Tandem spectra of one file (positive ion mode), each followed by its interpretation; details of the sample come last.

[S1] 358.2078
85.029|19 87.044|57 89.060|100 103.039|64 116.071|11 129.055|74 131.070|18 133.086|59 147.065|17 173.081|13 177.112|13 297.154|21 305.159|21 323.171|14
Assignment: Best ion formula, uncertain: C14H32NO9+. Another ion of the same compound would help confirm this. (p = 0.85). It comes off at 97 s.
Peak formulas, by exact mass: 85.029 C4H5O2+ | 87.044 C4H7O2+ | 89.060 C4H9O2+ | 103.039 C4H7O3+ | 116.071 C5H10NO2+ | 129.055 C6H9O3+ | 131.070 C6H11O3+ | 147.065 C6H11O4+ | 173.081 C8H13O4+ (C6H19NO5 lost) | 177.112 C8H17O4+ (C6H15NO5 lost) | 297.154 C12H25O8+ (C2H7NO lost) | 305.159 C14H25O7+ (2 H2O + NH3 lost) | 323.171 C14H27O8+ (H2O + NH3 lost)

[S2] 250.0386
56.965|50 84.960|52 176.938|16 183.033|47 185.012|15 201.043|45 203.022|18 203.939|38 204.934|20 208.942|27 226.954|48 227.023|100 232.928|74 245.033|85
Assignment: Likely metal adduct ion. (p = 0.54). It comes off at 101 s.

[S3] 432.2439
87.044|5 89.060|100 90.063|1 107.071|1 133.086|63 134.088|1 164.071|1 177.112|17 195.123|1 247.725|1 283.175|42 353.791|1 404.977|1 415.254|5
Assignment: Best ion formula, uncertain: C17H38NO11+. (p = 0.61). It comes off at 101 s.
Peak formulas, by exact mass: 87.044 C4H7O2+ | 89.060 C4H9O2+ | 177.112 C8H17O4+ | 283.175 C12H27O7+ (C5H11NO4 lost)
Candidates for C17H34O11 [M+NH4]+, with the chance of each: OCCOCCOCCOCCOCCOCCOC1OCC(O)C(O)C1O (in silico) 0.09 | O=C(O)OCCOCCOCCOCCOCCOCCOCCOCCO 0.08 | OCCOCCOCCOCCOCCOCCOC1OC(CO)C(O)C1O (in silico) 0.04 | other 0.79

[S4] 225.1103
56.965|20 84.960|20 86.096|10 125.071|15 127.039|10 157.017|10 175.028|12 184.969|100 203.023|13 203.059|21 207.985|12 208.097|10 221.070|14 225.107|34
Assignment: Small ions: 127.039 C6H7O3+, 86.096 C5H12N+. It comes off at 103 s.

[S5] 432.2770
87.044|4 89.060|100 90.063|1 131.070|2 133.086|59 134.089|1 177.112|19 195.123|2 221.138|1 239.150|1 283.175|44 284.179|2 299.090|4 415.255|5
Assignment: Likely Nonaethylene glycol, OCCOCCOCCOCCOCCOCCOCCOCCOCCO (C18H38O10, [M+NH4]+). Likely class: Organooxygen compounds. (p = 0.86). It comes off at 103 s.
Peak formulas, by exact mass: 87.044 C4H7O2+ | 89.060 C4H9O2+ (*CCOCCO) | 177.112 C8H17O4+ (*CCOCCOCCOCCO) | 283.175 C12H27O7+ (*OCCOCCOCCOCCOCCOCCO) | 415.255 C18H39O10+ (NH3 lost)
Candidates for C18H38O10 [M+NH4]+, with the chance of each: Nonaethylene glycol, OCCOCCOCCOCCOCCOCCOCCOCCOCCO 0.86 | other 0.14

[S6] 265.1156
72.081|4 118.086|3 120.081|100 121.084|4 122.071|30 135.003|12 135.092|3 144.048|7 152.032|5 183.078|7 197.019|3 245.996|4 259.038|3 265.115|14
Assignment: Best ion formula, uncertain: C11H18N2NaO4+. Another ion of the same compound would help confirm this. (p = 0.87). It comes off at 104 s.
Peak formulas, by exact mass: 120.081 C8H10N+ (C3H8NNaO4 lost) | 152.032 C5H7NNaO3+ (C6H11NO lost) | 265.115 C11H18N2NaO4+ precursor

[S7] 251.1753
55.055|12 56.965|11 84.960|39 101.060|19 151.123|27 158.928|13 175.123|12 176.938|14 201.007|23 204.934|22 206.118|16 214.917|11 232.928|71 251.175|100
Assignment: Best ion formula, uncertain: C14H23N2O2+. A better scan would help confirm this. It comes off at 108 s.

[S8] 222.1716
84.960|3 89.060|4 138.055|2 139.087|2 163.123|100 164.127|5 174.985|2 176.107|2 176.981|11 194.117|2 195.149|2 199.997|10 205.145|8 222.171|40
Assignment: Best ion formula, uncertain: C11H20N5+. (p = 0.56). It comes off at 116 s.
Peak formulas, by exact mass: 163.123 C10H15N2+ (CH5N3 lost) | 205.145 C11H17N4+ (NH3 lost) | 222.171 C11H20N5+ precursor

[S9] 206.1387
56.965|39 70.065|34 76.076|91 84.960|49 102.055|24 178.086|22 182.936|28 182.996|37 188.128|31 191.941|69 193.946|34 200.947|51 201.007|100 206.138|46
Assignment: Composition C9H20NO4+; not identified further. Much of the strong signal is not assigned to this ion. It comes off at 118 s.

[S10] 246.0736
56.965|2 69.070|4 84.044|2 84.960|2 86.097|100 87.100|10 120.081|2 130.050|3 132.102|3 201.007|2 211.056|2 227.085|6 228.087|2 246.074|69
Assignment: Composition C11H13NNaO4+; not identified further. Another ion of the same compound would help confirm this. It comes off at 130 s.

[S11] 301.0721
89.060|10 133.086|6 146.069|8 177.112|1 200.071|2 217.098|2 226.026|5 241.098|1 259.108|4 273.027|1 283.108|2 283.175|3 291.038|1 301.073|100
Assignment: Likely Sulfisomidine, Cc1cc(NS(=O)(=O)c2ccc(N)cc2)nc(C)n1 (C12H14N4O2S, [M+Na]+). It comes off at 132 s.

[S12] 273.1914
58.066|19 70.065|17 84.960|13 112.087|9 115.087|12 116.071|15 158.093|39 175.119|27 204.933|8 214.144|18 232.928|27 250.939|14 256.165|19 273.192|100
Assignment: [M+H]+ of C12H24N4O3; a weak lead is Arg-C6:0, CCCCCC(=O)NC(CCCNC(=N)N)C(=O)O or something close to it. The candidate was generated in silico. Likely class: Carboxylic acids and derivatives. (p = 0.63). It comes off at 133 s.
Peak formulas, by exact mass: 58.066 C3H8N+ | 70.065 C4H8N+ | 112.087 C5H10N3+ (C7H15NO3 lost) | 115.087 C5H11N2O+ (C7H14N2O2 lost) | 116.071 C5H10NO2+ (C7H15N3O lost) | 158.093 C6H12N3O2+ (C6H13NO lost) | 175.119 C6H15N4O2+ (C6H10O lost) | 214.144 C11H20NO3+ (CH5N3 lost) | 256.165 C12H22N3O3+ (NH3 lost) | 273.192 C12H25N4O3+ precursor
Candidates for C12H24N4O3 [M+H]+, with the chance of each: Arg-C6:0, CCCCCC(=O)NC(CCCNC(=N)N)C(=O)O (in silico) 0.63 | other 0.37

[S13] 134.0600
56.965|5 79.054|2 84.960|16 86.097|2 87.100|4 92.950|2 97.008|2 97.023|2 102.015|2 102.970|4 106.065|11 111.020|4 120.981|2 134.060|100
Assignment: Composition C8H8NO+; not identified further. It comes off at 139 s.

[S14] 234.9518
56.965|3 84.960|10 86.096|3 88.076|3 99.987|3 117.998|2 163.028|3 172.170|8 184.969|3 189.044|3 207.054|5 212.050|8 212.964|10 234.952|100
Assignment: No annotation. It comes off at 140 s.

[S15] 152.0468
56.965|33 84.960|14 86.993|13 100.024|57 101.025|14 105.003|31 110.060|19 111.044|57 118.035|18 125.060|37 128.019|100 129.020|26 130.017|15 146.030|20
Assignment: Small ions: 111.044 C6H7O2+. It comes off at 142 s.

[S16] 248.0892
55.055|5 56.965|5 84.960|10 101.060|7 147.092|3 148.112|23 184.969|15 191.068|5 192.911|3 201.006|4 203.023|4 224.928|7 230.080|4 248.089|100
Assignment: Best ion formula, uncertain: C11H15NNaO4+. A better scan would help confirm this. It comes off at 151 s.

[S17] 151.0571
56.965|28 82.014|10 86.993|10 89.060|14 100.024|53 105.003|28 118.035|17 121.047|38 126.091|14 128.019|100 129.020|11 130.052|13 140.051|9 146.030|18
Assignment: Mass differences fit CH2O to 121.047. It comes off at 154 s.

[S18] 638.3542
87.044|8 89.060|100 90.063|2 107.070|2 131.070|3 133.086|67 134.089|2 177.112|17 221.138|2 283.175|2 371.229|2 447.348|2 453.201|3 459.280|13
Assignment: Small ions: 89.060 C4H9O2+, 87.044 C4H7O2+. Commonly read as 89.060 (polyethylene glycol unit), though other structures fit. Tentative formulas, best first: C33H52NO11+ 0.46. It comes off at 155 s.

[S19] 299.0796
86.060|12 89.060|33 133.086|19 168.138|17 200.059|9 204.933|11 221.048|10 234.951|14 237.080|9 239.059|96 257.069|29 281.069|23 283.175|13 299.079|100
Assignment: Ion C13H16ClN2O4+, likely [M+H]+ of C13H15ClN2O4; structure open. A better scan would help confirm this. (p = 0.71). It comes off at 161 s.
Peak formulas, by exact mass: 86.060 C4H8NO+ | 89.060 C4H9O2+ | 221.048 C11H10ClN2O+ (C2H6O3 lost) | 237.080 C12H14ClN2O+ (CH2O3 lost) | 239.059 C11H12ClN2O2+ (C2H4O2 lost) | 257.069 C11H14ClN2O3+ (C2H2O lost) | 281.069 C13H14ClN2O3+ (H2O lost) | 299.079 C13H16ClN2O4+ precursor

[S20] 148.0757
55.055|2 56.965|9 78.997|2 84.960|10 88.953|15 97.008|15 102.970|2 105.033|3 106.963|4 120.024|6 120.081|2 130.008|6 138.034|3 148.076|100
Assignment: Best ion formula, uncertain: C9H10NO+. It comes off at 162 s.

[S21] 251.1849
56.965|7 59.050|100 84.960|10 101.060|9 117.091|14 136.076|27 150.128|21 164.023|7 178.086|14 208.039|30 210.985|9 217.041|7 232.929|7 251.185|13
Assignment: Ion C12H27O5+, likely [M+H]+ of C12H26O5; structure open. Likely class: Organooxygen compounds. (p = 0.86). It comes off at 175 s.
Peak formulas, by exact mass: 59.050 C3H7O+ (C9H20O4 lost) | 101.060 C5H9O2+ (C7H18O3 lost) | 117.091 C6H13O2+ (C6H14O3 lost) | 251.185 C12H27O5+ precursor
Candidates for C12H26O5 [M+H]+, with the chance of each: Tetrapropylene glycol, CC(O)COC(C)COC(C)COC(C)CO 0.48 | CC(O)COC(C)COCC(C)OCC(C)O 0.06 | other 0.46

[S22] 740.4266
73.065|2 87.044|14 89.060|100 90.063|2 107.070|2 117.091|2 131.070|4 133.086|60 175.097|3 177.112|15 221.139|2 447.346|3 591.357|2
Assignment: Small ions: 89.060 C4H9O2+, 87.044 C4H7O2+. Commonly read as 89.060 (polyethylene glycol unit), though other structures fit. Tentative formulas, best first: C31H66NO18+ 0.40. It comes off at 180 s.

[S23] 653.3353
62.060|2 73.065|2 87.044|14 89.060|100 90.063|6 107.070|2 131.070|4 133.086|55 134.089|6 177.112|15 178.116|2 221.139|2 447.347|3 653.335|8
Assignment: Small ions: 89.060 C4H9O2+, 87.044 C4H7O2+. Commonly read as 89.060 (polyethylene glycol unit), though other structures fit. It comes off at 181 s.

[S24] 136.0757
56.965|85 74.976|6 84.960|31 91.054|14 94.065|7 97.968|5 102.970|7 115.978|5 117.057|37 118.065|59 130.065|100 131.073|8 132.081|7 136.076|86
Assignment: Best ion formula, uncertain: C8H10NO+. It comes off at 186 s.

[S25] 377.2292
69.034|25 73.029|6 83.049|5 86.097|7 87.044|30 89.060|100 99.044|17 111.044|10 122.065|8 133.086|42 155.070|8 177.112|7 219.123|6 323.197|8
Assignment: Small ions: 155.070 C8H11O3+, 111.044 C6H7O2+, 99.044 C5H7O2+, 89.060 C4H9O2+, 87.044 C4H7O2+, 86.097 C5H12N+, 83.049 C5H7O+, 73.029 C3H5O2+, 69.034 C4H5O+. Commonly read as 89.060 (polyethylene glycol unit), though other structures fit. It comes off at 189 s.

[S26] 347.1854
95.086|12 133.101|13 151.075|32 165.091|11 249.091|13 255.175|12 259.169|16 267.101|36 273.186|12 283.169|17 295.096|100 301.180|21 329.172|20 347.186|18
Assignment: Composition C20H27O5+; not identified further. (p = 1.00). It comes off at 203 s.
Peak formulas, by exact mass: 95.086 C7H11+ | 151.075 C9H11O2+ (C11H16O3 lost) | 165.091 C10H13O2+ (C10H14O3 lost) | 249.091 C17H13O2+ (C3H14O3 lost) | 255.175 C18H23O+ (C2H4O4 lost) | 259.169 C17H23O2+ (C3H4O3 lost) | 267.101 C17H15O3+ (C3H12O2 lost) | 273.186 C18H25O2+ (C2H2O3 lost) | 283.169 C19H23O2+ (CH2O2 + H2O lost) | 301.180 C19H25O3+ (CH2O2 lost) | 347.186 C20H27O5+ precursor

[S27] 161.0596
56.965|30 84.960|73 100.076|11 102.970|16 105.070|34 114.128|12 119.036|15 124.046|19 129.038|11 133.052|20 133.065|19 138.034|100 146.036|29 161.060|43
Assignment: Best ion formula, uncertain: C10H9O2+. Much of the strong signal is not assigned to this ion. It comes off at 206 s.

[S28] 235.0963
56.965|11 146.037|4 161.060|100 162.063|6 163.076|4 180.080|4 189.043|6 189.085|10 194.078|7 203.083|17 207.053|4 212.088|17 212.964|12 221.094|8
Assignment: Ion C13H15O4+, likely [M+H]+ of C13H14O4; structure open. (p = 0.79). It comes off at 206 s.
Peak formulas, by exact mass: 161.060 C10H9O2+ (C3H6O2 lost)

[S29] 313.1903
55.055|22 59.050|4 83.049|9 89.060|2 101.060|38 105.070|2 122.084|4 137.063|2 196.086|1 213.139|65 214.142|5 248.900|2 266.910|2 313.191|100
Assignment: Best ion formula, uncertain: C19H25N2O2+. (p = 0.51). It comes off at 208 s.
Peak formulas, by exact mass: 55.055 C4H7+ | 59.050 C3H7O+ | 83.049 C5H7O+ | 101.060 C5H9O2+ | 213.139 C14H17N2+ (C5H8O2 lost) | 313.191 C19H25N2O2+ precursor

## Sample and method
Sample origin: Homo sapiens
Acquired on: Q Exactive
Study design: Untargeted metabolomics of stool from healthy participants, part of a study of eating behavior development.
Material: stool
Clinical group: healthy
Method: C18 RP-UHPLC, Q Exactive, positive mode
Extract: ethanol-water (9:1)
Study: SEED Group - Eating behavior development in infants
Tags: Metabolomics
Repository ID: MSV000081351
